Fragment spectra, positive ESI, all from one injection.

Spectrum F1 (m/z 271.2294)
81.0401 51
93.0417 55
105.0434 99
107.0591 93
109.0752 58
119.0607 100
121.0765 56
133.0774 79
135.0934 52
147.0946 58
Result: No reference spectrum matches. No formula scored well. RT = 413 s

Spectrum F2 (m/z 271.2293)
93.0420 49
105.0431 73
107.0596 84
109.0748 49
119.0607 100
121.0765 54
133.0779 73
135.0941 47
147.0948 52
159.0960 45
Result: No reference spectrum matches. No formula scored well. RT = 415 s

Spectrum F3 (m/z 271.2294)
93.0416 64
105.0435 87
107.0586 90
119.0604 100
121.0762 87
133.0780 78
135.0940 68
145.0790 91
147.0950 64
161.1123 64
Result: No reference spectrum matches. No formula scored well. RT = 417 s

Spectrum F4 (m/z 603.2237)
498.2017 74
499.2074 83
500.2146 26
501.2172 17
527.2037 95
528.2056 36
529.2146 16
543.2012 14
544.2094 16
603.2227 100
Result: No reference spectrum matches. Formula candidates: C30H34F3N4O4S+ 0.14. Mass differences fit C2H4O2 to 543.2012. RT = 433 s

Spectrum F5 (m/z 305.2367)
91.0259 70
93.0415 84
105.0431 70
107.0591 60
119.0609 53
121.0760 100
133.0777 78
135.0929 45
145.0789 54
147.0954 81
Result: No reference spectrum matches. No formula scored well. RT = 434 s

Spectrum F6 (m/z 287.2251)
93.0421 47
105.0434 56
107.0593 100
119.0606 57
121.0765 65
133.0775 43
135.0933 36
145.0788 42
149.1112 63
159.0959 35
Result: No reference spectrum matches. No formula scored well. Fragments with one fitting formula: 121.0765 C7H9N2+, 119.0606 C7H7N2+. RT = 438 s

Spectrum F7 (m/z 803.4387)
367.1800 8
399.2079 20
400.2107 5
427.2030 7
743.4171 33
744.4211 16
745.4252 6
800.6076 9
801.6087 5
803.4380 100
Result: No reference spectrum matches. No formula scored well. Mass differences fit C2H4O2 to 743.4171. RT = 439 s

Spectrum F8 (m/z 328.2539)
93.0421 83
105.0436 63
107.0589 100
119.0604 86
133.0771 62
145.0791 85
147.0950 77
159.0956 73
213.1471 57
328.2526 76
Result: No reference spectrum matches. No formula scored well. Fragments with one fitting formula: 119.0604 C7H7N2+. RT = 439 s

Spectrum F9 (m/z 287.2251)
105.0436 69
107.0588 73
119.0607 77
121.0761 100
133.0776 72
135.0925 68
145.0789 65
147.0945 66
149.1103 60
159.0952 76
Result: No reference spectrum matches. No formula scored well. Fragments with one fitting formula: 121.0761 C7H9N2+, 119.0607 C7H7N2+. RT = 442 s

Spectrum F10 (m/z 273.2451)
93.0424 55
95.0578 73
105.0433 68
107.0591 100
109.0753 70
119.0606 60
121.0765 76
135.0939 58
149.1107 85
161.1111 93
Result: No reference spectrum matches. No formula scored well. RT = 444 s

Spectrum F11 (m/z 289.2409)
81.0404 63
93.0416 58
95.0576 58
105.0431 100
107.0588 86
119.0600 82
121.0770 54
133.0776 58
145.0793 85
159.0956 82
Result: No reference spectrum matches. No formula scored well. RT = 451 s

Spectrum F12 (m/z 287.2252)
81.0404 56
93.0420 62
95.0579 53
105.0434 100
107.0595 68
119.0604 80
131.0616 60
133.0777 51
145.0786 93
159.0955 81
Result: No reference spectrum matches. No formula scored well. RT = 451 s

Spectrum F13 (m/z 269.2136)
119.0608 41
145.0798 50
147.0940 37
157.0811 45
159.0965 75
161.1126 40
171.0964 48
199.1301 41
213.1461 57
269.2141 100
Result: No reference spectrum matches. No formula scored well. RT = 453 s

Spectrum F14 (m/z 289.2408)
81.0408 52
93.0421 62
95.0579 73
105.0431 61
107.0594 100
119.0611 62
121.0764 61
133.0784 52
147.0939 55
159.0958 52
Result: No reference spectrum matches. No formula scored well. Fragments with one fitting formula: 121.0764 C7H9N2+. RT = 455 s

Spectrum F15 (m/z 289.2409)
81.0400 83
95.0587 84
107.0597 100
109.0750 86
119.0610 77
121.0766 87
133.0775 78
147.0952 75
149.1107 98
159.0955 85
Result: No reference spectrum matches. No formula scored well. Fragments with one fitting formula: 121.0766 C7H9N2+, 119.0610 C7H7N2+. RT = 460 s

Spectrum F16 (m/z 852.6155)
85.0722 7
184.0548 21
428.3101 8
445.2173 18
665.5878 11 C45H77O3+
666.5970 8 C41H81NO3P+
667.6027 100 C45H79O3+
668.6074 67
669.6132 8
849.5978 8
Result: Ion formula probably C48H87NO9P+. RT = 465 s

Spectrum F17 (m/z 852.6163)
85.0718 10
184.0534 22
428.3109 9
445.2121 6
665.5907 9
667.6046 100 C45H79O3+
668.6035 55
669.6074 13
849.5858 5
850.5933 6
Result: Ion formula probably C48H87NO9P+. RT = 468 s

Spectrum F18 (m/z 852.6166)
85.0720 8
184.0539 18
428.3087 9
445.2151 6
665.5847 11
666.5861 7
667.6027 100 C45H79O3+
668.6057 54
669.6142 12
849.5894 7
Result: Ion formula probably C48H87NO9P+. RT = 470 s

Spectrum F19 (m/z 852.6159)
85.0720 8
141.1398 5
184.0546 13
425.2974 4
428.3101 9
665.5850 14
667.6034 100 C45H79O3+
668.6085 51 C41H83NO3P+
669.6085 12
850.5959 4
Result: Ion formula probably C48H87NO9P+. RT = 473 s

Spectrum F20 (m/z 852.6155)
85.0735 6
183.1889 6
184.0538 16
440.3102 8
665.5862 9
666.5869 5
667.6039 100 C45H79O3+
668.6060 54
669.6119 12
850.6044 7
Result: Ion formula probably C48H87NO9P+. RT = 475 s

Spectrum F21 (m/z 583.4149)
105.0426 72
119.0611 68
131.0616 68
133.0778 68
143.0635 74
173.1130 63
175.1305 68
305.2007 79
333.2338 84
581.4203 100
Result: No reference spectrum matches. No formula scored well. RT = 491 s

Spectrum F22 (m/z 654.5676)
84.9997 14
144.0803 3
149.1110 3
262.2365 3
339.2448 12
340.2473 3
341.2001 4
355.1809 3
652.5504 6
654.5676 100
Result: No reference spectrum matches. No formula scored well. Fragments with one fitting formula: 144.0803 C10H10N+. RT = 503 s

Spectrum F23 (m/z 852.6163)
85.0718 6
113.1084 5
184.0542 14
415.3163 5
428.3092 10
665.5878 14 C45H77O3+
666.5989 6
667.6019 100 C45H79O3+
668.6054 51
669.6127 13
Result: Ion formula probably C48H87NO9P+. RT = 504 s

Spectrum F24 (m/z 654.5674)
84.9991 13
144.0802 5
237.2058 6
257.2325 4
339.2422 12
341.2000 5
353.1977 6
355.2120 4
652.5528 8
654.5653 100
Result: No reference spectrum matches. No formula scored well. Fragments with one fitting formula: 144.0802 C10H10N+. RT = 506 s

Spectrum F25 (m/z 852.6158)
99.0897 5
155.1569 5
184.0547 22
415.3158 7
428.3080 8
665.5886 21 C45H77O3+
666.5889 9
667.6039 100 C45H79O3+
668.6066 55
669.6116 13
Result: Ion formula probably C48H87NO9P+. RT = 507 s

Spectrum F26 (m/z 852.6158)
85.0719 10
127.1242 9
155.1577 6
184.0547 17
415.3133 6
428.3144 9
665.5870 15 C45H77O3+
667.6036 100 C45H79O3+
668.6061 58
669.6129 13
Result: Ion formula probably C48H87NO9P+. RT = 509 s

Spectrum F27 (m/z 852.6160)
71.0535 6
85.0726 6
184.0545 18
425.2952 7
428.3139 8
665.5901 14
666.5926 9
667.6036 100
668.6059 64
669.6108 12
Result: Ion formula probably C48H87NO9P+. RT = 510 s

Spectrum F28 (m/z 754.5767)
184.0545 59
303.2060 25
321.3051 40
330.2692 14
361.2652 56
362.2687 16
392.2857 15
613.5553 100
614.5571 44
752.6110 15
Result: Ion formula probably C43H81NO7P+. RT = 514 s

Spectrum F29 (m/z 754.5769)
184.0545 57
303.2052 23
321.3072 22
349.1875 11
361.2646 68
362.2694 15
392.2865 20
613.5548 100 C41H73O3+
614.5563 44
615.5603 12
Result: Ion formula probably C43H81NO7P+. RT = 516 s

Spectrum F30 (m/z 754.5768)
184.0547 56
303.2045 11
321.3036 16
361.2658 66
362.2704 23
392.2830 23
427.1995 11
613.5550 100 C41H73O3+
614.5601 56
615.5632 17
Result: Ion formula probably C43H81NO7P+. RT = 517 s

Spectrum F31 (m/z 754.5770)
85.0704 8
184.0535 44
203.1630 11
330.2676 12
349.1897 14
361.2654 46
362.2705 10
392.2859 15
613.5549 100 C41H73O3+
614.5580 44
Result: Ion formula probably C43H81NO7P+. RT = 519 s

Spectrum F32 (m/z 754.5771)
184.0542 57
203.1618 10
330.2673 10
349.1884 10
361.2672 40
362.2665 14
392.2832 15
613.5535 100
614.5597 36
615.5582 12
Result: Ion formula probably C43H81NO7P+. RT = 521 s

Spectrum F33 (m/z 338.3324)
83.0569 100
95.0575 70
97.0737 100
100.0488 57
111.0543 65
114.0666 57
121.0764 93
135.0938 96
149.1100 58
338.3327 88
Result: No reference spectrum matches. No formula scored well. Fragments with one fitting formula: 121.0764 C7H9N2+, 114.0666 C4H8N3O+. RT = 525 s

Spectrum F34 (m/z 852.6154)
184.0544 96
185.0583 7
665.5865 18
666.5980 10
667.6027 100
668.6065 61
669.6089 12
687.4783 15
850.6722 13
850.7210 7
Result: Ion formula probably C48H87NO9P+. RT = 543 s

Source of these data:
Sample origin: Sarcophyton glaucum
Acquired on: maXis
Material: soft coral, dried
Extract: dichloromethane-methanol (1:1)
Setting: marine, 5-30 m depth
Method: C18 reverse phase, ESI positive, maXis
Data set: Indonesian Marine Soft Coral in Sabang Island 2020
Tags: Diterpenoid, Cembrane, Sabang Island
